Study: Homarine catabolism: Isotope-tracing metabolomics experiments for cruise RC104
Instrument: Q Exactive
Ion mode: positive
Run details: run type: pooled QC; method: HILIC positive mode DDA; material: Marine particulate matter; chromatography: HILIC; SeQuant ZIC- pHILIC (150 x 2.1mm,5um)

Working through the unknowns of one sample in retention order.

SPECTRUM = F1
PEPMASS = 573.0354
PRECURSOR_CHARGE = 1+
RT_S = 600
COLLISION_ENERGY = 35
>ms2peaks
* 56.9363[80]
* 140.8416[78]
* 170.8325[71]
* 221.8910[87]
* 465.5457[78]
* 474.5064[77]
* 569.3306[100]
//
Likely inorganic or metal-containing ion. Confidence 0.65.

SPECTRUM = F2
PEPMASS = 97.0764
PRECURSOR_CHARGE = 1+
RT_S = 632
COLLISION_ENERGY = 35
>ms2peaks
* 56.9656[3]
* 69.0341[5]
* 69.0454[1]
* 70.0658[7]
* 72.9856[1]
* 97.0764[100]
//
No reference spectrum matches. No formula scored well. Neutral losses: HCN to 70.0658, C2H4 to 69.0454. Fragments with one fitting formula: 70.0658 C4H8N+, 69.0454 C3H5N2+. Often a marker: 70.0658 (proline immonium); isomers are possible.

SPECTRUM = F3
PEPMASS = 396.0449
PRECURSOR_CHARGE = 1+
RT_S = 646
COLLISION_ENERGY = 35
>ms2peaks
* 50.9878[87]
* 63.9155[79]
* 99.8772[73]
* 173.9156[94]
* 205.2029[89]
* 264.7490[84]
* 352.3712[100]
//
Likely inorganic or metal-containing ion. Confidence 0.65.

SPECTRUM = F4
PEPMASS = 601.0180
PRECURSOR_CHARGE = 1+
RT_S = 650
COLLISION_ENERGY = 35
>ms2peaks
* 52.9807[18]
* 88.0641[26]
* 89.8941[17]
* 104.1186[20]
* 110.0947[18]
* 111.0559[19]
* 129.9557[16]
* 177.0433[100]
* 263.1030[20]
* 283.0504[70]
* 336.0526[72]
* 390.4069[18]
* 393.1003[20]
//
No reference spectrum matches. No formula scored well. Fragments with one fitting formula: 111.0559 C5H7N2O+, 104.1186 C4H14N3+.

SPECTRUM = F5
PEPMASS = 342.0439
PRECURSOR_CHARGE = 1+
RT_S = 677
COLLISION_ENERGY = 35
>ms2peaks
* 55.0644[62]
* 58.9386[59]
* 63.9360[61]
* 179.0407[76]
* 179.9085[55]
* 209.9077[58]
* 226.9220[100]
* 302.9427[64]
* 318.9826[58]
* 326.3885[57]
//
Likely inorganic or metal-containing ion. Confidence 0.65.

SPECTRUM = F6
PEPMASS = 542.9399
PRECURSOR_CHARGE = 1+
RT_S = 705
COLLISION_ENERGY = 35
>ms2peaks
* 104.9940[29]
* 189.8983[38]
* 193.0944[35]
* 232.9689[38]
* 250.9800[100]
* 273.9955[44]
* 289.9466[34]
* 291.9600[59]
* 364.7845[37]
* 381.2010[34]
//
Likely inorganic or metal-containing ion. Confidence 0.65.

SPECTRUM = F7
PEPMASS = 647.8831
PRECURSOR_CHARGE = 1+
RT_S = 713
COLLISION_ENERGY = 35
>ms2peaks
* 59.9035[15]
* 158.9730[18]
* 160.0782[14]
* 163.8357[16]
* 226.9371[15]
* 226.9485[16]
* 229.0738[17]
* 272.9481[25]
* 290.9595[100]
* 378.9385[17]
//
Likely inorganic or metal-containing ion. Confidence 0.65.

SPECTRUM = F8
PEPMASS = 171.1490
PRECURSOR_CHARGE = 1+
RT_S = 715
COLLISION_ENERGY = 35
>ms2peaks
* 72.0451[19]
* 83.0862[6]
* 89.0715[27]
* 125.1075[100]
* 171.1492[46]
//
Peaks explained: 125.1075 C7H13N2+, 89.0715 C3H9N2O+, 83.0862 C6H11+, 72.0451 C3H6NO+. Ion C9H19N2O+, likely [M+H]+ of C9H18N2O; structure open. Confidence 0.82. The spectrum may be mixed.

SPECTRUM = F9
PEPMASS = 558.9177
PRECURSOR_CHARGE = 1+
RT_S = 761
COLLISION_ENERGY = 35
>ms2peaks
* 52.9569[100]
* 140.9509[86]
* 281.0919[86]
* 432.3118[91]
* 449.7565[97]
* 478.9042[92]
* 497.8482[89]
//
Likely inorganic or metal-containing ion. Confidence 0.65.

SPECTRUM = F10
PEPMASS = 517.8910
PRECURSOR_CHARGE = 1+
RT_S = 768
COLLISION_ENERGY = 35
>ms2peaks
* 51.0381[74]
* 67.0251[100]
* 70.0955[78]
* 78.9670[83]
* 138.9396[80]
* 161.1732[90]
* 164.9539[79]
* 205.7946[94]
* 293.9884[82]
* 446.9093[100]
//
Likely inorganic or metal-containing ion. Confidence 0.65.

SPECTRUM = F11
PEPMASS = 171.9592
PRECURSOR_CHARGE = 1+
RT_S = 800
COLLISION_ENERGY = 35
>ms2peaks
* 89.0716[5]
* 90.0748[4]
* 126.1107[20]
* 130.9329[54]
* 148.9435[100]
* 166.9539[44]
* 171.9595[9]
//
Likely inorganic or metal-containing ion. Confidence 0.80.

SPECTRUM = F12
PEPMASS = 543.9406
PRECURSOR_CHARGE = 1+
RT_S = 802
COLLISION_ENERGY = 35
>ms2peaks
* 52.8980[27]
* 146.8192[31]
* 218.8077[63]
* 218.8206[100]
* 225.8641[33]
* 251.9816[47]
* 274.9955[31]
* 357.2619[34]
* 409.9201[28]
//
Likely inorganic or metal-containing ion. Confidence 0.65.

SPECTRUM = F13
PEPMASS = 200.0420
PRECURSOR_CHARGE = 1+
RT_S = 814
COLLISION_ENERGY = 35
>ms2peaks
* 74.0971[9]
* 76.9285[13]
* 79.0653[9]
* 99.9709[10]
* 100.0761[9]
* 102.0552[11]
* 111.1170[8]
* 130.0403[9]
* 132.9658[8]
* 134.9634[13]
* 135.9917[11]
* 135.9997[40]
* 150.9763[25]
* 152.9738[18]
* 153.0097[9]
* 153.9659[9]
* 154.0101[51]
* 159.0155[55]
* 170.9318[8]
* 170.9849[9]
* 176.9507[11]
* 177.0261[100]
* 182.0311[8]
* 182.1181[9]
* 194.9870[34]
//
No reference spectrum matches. No formula scored well. Fragments with one fitting formula: 130.0403 C7H4N3+.

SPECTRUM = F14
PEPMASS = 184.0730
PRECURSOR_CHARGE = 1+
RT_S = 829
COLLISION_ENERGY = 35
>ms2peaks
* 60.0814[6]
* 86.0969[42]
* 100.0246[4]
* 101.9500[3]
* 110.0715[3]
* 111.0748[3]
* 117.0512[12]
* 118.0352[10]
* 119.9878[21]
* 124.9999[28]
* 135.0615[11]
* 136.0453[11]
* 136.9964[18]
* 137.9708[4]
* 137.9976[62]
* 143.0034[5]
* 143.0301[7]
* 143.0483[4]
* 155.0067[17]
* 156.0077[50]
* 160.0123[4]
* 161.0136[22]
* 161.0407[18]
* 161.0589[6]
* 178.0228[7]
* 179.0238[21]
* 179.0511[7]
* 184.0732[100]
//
The ion is C5H15NO4P+. This scan alone may not settle the call. Some main peaks are unassigned, so the spectrum may be mixed. The spectrum may be mixed.

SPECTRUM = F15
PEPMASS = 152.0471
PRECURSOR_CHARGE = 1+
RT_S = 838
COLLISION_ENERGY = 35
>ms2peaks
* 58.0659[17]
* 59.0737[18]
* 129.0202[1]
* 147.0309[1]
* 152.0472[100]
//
Ion C6H11KNO+, likely [M+K]+ of C6H11NO; structure open. Another ion of the same compound would help confirm this. Confidence 0.74.
